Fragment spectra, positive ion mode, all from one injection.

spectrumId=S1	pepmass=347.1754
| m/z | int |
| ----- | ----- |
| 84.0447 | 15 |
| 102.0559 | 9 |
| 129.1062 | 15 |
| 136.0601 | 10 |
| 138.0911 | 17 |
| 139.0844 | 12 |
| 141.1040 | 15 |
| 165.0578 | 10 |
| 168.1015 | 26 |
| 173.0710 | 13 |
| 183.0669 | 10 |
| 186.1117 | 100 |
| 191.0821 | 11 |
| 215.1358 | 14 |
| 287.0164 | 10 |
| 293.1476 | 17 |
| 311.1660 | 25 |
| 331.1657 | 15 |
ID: Low-mass fragments fit 84.0447 C4H6NO+. Observed at 94 s.

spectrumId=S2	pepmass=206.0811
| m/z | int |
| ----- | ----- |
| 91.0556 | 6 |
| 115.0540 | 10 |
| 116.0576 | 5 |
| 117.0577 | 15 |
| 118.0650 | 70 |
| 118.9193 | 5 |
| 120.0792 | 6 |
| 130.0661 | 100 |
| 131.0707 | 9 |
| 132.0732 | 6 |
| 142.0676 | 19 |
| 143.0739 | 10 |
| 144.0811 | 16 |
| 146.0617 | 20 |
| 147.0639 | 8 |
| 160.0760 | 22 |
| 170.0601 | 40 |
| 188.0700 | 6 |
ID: Ion formula C11H12NO3+; adduct and structure open. Class: Indoles and derivatives. A better scan would help confirm this. Confidence 0.98. Observed at 170 s.

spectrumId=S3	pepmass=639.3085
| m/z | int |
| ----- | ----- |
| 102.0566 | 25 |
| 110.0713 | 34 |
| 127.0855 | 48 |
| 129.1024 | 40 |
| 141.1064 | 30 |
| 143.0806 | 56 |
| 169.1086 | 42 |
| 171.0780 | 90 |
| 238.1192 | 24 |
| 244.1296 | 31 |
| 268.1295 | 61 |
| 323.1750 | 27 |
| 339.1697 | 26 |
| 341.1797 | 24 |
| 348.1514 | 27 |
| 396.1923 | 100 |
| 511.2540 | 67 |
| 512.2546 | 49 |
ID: Low-mass fragments fit 143.0806 C6H11N2O2+, 129.1024 C6H13N2O+. Observed at 134 s.

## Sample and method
Source: Bifidobacterium breve
Instrument: maXis
This injection: material: bacterial culture; extract: methanol; time: 72 h anaerobic incubation; method: polar C18 reverse phase, positive ESI, maXis Q-ToF; strain: Bifidobacterium breve EX336960VC19; medium: fecal culture medium with bile salts
Title: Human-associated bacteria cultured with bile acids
